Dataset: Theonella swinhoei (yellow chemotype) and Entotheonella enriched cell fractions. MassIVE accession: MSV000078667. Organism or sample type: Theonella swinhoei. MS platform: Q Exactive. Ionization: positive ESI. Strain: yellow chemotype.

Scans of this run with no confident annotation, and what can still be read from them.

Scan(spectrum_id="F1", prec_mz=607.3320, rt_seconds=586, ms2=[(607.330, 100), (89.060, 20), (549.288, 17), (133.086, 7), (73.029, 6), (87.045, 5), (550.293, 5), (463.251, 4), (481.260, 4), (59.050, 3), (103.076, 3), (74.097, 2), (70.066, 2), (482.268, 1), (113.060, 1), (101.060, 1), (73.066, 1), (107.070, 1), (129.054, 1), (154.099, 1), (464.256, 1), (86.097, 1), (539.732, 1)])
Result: Small ions: 89.060 C4H9O2+, 87.045 C4H7O2+, 74.097 C4H12N+, 73.029 C3H5O2+, 70.066 C4H8N+, 59.050 C3H7O+. Formula: undetermined. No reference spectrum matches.

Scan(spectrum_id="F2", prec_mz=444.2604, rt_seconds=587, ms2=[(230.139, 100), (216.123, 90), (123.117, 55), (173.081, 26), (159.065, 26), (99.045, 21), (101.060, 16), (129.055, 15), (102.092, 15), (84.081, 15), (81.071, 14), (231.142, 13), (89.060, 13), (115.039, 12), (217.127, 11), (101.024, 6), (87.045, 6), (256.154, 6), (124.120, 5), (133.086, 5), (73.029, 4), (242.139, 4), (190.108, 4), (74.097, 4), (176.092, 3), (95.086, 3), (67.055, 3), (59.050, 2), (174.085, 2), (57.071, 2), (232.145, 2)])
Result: Tentative composition C22H38NO8+.
Possible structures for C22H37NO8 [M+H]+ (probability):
- CCOC(=O)CCC(=O)OCCN1C(C)(C)CC(OC(=O)CCC(=O)OC)CC1(C)C (in silico) 0.12
- not listed 0.88
Annotated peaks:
- 73.029: C3H5O2+
- 74.097: C4H12N+
- 81.071: C6H9+
- 84.081: C5H10N+
- 87.045: C4H7O2+
- 89.060: C4H9O2+
- 99.045: C5H7O2+
- 101.024: C4H5O3+
- 101.060: C5H9O2+
- 102.092: C5H12NO+
- 115.039: C5H7O3+
- 123.117: C9H15+
- 129.055: C6H9O3+
- 159.065: C7H11O4+
- 173.081: C8H13O4+
- 190.108: C8H16NO4+
- 216.123: C10H18NO4+
- 230.139: C11H20NO4+
- 242.139: C12H20NO4+
- 256.154: C13H22NO4+

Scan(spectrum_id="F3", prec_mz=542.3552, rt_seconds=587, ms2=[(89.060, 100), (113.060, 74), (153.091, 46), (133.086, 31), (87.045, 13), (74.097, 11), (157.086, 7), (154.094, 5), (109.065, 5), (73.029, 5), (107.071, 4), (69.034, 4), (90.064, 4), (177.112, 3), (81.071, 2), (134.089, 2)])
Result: Small ions: 113.060 C6H9O2+, 89.060 C4H9O2+, 87.045 C4H7O2+, 74.097 C4H12N+. Formula candidates: C25H52NO11+ 0.35. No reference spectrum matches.

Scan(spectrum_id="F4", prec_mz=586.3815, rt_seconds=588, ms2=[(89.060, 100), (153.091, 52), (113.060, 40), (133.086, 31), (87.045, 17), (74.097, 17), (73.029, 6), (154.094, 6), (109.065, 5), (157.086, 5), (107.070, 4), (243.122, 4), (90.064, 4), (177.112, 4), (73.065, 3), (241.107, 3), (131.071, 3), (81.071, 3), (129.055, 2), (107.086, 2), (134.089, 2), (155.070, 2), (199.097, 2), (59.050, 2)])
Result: Small ions: 109.065 C7H9O+, 89.060 C4H9O2+, 87.045 C4H7O2+, 74.097 C4H12N+, 73.029 C3H5O2+. Formula: undetermined. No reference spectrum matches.

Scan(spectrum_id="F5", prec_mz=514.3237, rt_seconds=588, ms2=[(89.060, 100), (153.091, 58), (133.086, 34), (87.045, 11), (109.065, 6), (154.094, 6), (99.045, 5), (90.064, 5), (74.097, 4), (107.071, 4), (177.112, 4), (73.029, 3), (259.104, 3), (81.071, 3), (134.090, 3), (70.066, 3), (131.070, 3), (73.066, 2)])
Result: Formula candidates: C23H48NO11+ 0.53. The first would be C23H44O11 as [M+NH4]+. If C23H48NO11+: main product ions: 153.091 C9H13O2+, 109.065 C7H9O+, 107.071 C4H11O3+, 99.045 C5H7O2+, 89.060 C4H9O2+, 87.045 C4H7O2+. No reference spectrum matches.

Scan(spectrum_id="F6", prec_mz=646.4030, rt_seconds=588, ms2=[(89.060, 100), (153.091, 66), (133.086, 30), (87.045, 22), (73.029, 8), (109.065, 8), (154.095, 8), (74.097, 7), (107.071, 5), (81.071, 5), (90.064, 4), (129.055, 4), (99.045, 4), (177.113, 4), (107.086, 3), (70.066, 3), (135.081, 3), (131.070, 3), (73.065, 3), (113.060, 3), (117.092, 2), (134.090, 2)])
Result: Small ions: 89.060 C4H9O2+, 87.045 C4H7O2+, 74.097 C4H12N+, 73.029 C3H5O2+. Formula candidates: C29H60NO14+ 0.13. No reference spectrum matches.

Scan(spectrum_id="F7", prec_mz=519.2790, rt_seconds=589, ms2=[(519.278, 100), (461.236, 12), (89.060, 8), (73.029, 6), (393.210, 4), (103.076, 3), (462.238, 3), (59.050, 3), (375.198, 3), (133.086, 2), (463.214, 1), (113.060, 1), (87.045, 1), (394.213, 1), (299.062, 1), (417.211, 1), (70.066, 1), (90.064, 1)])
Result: Small ions: 113.060 C6H9O2+, 103.076 C5H11O2+, 89.060 C4H9O2+, 87.045 C4H7O2+, 73.029 C3H5O2+, 59.050 C3H7O+. Formula: undetermined. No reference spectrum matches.

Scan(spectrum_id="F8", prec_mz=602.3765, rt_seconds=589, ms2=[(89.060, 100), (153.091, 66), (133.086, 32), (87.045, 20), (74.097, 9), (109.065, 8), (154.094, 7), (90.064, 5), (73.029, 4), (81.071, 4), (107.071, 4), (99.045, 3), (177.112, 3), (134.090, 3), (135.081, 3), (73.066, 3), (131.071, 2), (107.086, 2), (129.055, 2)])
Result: Small ions: 109.065 C7H9O+, 89.060 C4H9O2+, 87.045 C4H7O2+, 74.097 C4H12N+. Formula candidates: C27H56NO13+ 0.21. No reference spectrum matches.

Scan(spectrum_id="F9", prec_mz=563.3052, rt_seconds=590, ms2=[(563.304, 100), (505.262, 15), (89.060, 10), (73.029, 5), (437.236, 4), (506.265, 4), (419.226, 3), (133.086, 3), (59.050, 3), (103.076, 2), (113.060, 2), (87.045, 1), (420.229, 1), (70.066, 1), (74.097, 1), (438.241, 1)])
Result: Small ions: 103.076 C5H11O2+, 89.060 C4H9O2+, 87.045 C4H7O2+, 73.029 C3H5O2+, 59.050 C3H7O+. Formula: undetermined. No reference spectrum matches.

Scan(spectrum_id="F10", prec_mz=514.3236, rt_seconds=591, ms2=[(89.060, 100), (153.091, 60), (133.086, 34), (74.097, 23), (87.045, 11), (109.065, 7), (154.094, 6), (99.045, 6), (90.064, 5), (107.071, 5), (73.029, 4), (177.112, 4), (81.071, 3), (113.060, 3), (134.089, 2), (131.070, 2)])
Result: Formula candidates: C23H48NO11+ 0.55. If C23H48NO11+: peaks explained: 153.091 C9H13O2+, 109.065 C7H9O+, 107.071 C4H11O3+, 99.045 C5H7O2+, 89.060 C4H9O2+, 87.045 C4H7O2+. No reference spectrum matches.

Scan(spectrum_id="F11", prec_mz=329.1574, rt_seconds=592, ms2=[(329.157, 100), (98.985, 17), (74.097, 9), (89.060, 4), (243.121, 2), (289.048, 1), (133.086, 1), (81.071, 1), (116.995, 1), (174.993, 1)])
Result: Small ions: 89.060 C4H9O2+, 74.097 C4H12N+. Formula: undetermined. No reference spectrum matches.

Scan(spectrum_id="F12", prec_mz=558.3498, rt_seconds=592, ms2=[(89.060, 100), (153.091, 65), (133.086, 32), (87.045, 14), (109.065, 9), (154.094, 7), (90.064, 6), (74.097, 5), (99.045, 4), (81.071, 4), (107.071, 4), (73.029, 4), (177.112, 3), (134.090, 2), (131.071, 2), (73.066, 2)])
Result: Formula candidates: C25H52NO12+ 0.53. The first would be C25H48O12 as [M+NH4]+. If C25H52NO12+: fragment formulas: 153.091 C9H13O2+, 109.065 C7H9O+, 99.045 C5H7O2+, 89.060 C4H9O2+, 87.045 C4H7O2+. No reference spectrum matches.

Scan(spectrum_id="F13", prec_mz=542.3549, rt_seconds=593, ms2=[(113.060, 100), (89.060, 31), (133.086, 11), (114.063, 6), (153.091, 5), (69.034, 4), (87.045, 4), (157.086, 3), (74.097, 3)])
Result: Tentative composition C25H52NO11+.
Annotated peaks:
- 69.034: C4H5O+
- 89.060: C4H9O2+
- 113.060: C6H9O2+
- 153.091: C9H13O2+

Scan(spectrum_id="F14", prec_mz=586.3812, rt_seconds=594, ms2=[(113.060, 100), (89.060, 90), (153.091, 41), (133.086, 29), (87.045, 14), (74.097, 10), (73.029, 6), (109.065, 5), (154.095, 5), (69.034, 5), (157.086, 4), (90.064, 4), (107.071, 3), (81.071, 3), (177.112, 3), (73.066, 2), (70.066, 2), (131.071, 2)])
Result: Tentative composition C27H56NO12+. This spectrum alone may not be enough to confirm it.
Annotated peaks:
- 69.034: C4H5O+
- 73.029: C3H5O2+
- 87.045: C4H7O2+
- 89.060: C4H9O2+
- 109.065: C7H9O+
- 113.060: C6H9O2+
- 153.091: C9H13O2+
- 157.086: C8H13O3+

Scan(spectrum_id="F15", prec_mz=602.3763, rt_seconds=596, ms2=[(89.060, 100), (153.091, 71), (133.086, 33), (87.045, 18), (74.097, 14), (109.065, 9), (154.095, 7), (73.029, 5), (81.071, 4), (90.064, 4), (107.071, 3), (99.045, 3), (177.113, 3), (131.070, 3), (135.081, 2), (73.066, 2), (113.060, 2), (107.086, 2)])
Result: Small ions: 109.065 C7H9O+, 89.060 C4H9O2+, 87.045 C4H7O2+, 74.097 C4H12N+, 73.029 C3H5O2+. Formula candidates: C27H56NO13+ 0.38. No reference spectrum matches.

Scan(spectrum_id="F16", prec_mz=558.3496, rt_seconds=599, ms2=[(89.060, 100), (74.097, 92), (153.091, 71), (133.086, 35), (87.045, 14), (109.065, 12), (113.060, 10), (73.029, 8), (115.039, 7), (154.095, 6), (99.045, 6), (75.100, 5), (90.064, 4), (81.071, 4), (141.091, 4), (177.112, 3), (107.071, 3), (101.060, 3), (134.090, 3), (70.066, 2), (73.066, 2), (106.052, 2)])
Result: Formula candidates: C25H52NO12+ 0.62. If C25H52NO12+: main product ions: 153.091 C9H13O2+, 115.039 C5H7O3+, 113.060 C6H9O2+, 109.065 C7H9O+, 99.045 C5H7O2+, 89.060 C4H9O2+, 87.045 C4H7O2+, 73.029 C3H5O2+. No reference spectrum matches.
